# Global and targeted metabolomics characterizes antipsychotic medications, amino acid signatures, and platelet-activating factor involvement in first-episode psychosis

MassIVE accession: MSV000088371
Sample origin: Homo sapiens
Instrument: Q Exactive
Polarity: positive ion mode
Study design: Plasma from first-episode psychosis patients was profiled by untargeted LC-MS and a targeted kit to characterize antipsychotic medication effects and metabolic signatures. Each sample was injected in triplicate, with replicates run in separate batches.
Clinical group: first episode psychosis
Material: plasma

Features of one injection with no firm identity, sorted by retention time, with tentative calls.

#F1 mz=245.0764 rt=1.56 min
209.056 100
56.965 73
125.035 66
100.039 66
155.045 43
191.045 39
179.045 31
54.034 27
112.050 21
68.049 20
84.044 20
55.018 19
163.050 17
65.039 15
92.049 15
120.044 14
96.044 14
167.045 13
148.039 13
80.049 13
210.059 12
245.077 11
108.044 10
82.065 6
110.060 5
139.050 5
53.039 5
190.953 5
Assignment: [M+H]+ of C9H12N2O6; best candidate, uncertain: Pseudouridine, O=c1[nH]cc(C2OC(CO)C(O)C2O)c(=O)[nH]1. Confidence 0.67.
Peak assignments: m/z 53.039 C4H5+; m/z 54.034 C3H4N+; m/z 55.018 C3H3O+; m/z 65.039 C5H5+; m/z 68.049 C4H6N+; m/z 80.049 C5H6N+; m/z 82.065 C5H8N+; m/z 84.044 C4H6NO+; m/z 92.049 C6H6N+; m/z 96.044 C5H6NO+; m/z 100.039 C4H6NO2+; m/z 108.044 C6H6NO+; m/z 110.060 C6H8NO+; m/z 120.044 C7H6NO+; m/z 125.035 C5H5N2O2+; m/z 139.050 C6H7N2O2+; m/z 148.039 C8H6NO2+; m/z 155.045 C6H7N2O3+; m/z 163.050 C8H7N2O2+; m/z 167.045 C7H7N2O3+; m/z 179.045 C8H7N2O3+; m/z 191.045 C9H7N2O3+; m/z 209.056 C9H9N2O4+; m/z 245.077 C9H13N2O6+ precursor
Structure candidates for C9H12N2O6 [M+H]+, most likely first: Pseudouridine, O=c1[nH]cc(C2OC(CO)C(O)C2O)c(=O)[nH]1 (67%); O=c1[nH]c(=O)c(C2NC(CO)C(O)C2O)co1 (7%); 5-(3,4,5-trihydroxyoxan-2-yl)-1H-pyrimidine-2,4-dione, O=c1[nH]cc(C2OCC(O)C(O)C2O)c(=O)[nH]1 (7%); O=c1[nH]cc(C2(O)CC(O)C(CO)O2)c(=O)[nH]1 (4%); none of these (15%)

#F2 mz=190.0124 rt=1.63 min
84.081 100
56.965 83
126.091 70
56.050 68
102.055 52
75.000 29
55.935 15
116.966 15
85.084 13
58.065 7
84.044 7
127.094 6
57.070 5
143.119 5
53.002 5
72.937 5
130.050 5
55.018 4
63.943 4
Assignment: Ion formula C5H5KN5O+; adduct and structure open. This ion alone may not settle the call. Much of the strong signal is not assigned to this ion.

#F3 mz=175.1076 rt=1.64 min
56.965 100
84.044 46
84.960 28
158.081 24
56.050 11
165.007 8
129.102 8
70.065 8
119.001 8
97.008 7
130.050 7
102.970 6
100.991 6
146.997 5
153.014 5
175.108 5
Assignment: Ion formula C7H15N2O3+; adduct and structure open. Much of the strong signal is not assigned to this ion.

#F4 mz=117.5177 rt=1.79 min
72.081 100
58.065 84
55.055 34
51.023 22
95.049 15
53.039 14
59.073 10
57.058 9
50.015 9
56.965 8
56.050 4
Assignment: Not annotated.

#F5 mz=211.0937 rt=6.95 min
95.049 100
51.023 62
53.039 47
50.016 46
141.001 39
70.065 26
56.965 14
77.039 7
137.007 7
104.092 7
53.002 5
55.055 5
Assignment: Low-mass fragments fit 70.065 C4H8N+, 53.039 C4H5+. Often a marker: 70.065 (proline immonium); isomers are possible.

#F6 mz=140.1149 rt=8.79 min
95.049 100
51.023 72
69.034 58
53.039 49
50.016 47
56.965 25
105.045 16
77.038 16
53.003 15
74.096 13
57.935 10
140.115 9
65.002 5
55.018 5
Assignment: Ion formula probably C9H15O+. The selected precursor is its M+1 isotope peak. Confidence 0.83.

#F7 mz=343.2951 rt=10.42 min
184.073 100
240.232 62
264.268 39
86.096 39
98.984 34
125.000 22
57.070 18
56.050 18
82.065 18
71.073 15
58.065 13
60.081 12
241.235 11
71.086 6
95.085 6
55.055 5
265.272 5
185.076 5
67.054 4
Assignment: Low-mass fragments fit 95.085 C7H11+, 86.096 C5H12N+, 82.065 C5H8N+, 71.086 C5H11+, 60.081 C3H10N+, 58.065 C3H8N+, 57.070 C4H9+, 56.050 C3H6N+, 55.055 C4H7+.

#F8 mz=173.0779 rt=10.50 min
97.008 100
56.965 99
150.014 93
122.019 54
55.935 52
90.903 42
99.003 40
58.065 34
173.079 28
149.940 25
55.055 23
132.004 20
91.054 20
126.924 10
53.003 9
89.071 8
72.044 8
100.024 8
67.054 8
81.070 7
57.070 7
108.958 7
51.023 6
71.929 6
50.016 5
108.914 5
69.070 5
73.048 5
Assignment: Ion formula probably C6H14NaO4+. The call may need more than this one scan. Much of the strong signal is not assigned to this ion.

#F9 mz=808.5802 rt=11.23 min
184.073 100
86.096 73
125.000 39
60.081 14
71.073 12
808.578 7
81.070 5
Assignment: Ion formula probably C44H84NNaO8P+. Confidence 0.52.
Peak assignments: m/z 60.081 C3H10N+; m/z 81.070 C6H9+; m/z 86.096 C5H12N+; m/z 808.578 C44H84NNaO8P+ precursor

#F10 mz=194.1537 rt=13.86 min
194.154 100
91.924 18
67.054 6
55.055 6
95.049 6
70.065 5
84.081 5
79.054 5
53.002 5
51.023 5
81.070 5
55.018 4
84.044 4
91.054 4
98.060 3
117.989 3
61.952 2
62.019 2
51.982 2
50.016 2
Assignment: Ion formula C12H20NO+; adduct and structure open. Confidence 0.98.
Peak assignments: m/z 50.016 C4H2+•; m/z 51.023 C4H3+; m/z 53.002 C3HO+; m/z 55.018 C3H3O+; m/z 55.055 C4H7+; m/z 67.054 C5H7+; m/z 70.065 C4H8N+; m/z 79.054 C6H7+; m/z 81.070 C6H9+; m/z 84.044 C4H6NO+; m/z 84.081 C5H10N+; m/z 91.054 C7H7+; m/z 95.049 C6H7O+; m/z 98.060 C5H8NO+; m/z 194.154 C12H20NO+ precursor
Structure candidates for C12H19NO [M+H]+, most likely first: 1-azatricyclo[7.3.1.05,13]tridecan-2-one, O=C1CCC2CCCC3CCCN1C32 (18%); none of these (82%)

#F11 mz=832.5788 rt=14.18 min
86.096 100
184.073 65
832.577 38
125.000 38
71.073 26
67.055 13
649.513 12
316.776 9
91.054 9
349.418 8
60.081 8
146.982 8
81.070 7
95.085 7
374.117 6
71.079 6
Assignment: Probably PC 38:4, C46H84NO8P, as [M+Na]+. This ion alone may not settle the call. Confidence 0.85.
Peak assignments: m/z 60.081 C3H10N+; m/z 67.055 C5H7+; m/z 81.070 C6H9+; m/z 86.096 C5H12N+; m/z 91.054 C7H7+; m/z 95.085 C7H11+; m/z 146.982 C2H5NaO4P+; m/z 832.577 C46H84NNaO8P+ precursor

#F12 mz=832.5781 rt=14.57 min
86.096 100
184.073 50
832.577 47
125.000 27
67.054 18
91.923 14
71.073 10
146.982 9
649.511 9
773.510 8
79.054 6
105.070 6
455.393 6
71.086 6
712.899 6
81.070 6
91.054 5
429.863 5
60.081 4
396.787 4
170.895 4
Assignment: Probably PC 40:7, C48H82NO8P, as [M+H]+. Confidence 0.88.
Peak assignments: m/z 60.081 C3H10N+; m/z 67.054 C5H7+; m/z 71.086 C5H11+; m/z 79.054 C6H7+; m/z 81.070 C6H9+; m/z 86.096 C5H12N+; m/z 91.054 C7H7+; m/z 105.070 C8H9+; m/z 125.000 C2H6O4P+; m/z 184.073 C5H15NO4P+; m/z 773.510 C45H74O8P+; m/z 832.577 C48H83NO8P+ precursor

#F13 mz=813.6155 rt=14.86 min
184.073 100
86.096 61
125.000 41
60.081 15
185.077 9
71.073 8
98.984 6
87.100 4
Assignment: Low-mass fragments fit 86.096 C5H12N+, 60.081 C3H10N+.

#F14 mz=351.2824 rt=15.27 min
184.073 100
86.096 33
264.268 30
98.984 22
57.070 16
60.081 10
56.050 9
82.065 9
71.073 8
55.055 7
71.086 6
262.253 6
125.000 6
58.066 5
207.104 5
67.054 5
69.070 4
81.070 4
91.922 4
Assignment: Low-mass fragments fit 86.096 C5H12N+, 82.065 C5H8N+, 71.086 C5H11+, 60.081 C3H10N+, 58.066 C3H8N+, 57.070 C4H9+, 56.050 C3H6N+, 55.055 C4H7+.

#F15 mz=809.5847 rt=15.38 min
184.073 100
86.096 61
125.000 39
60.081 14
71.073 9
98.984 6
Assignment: Low-mass fragments fit 86.096 C5H12N+, 60.081 C3H10N+.
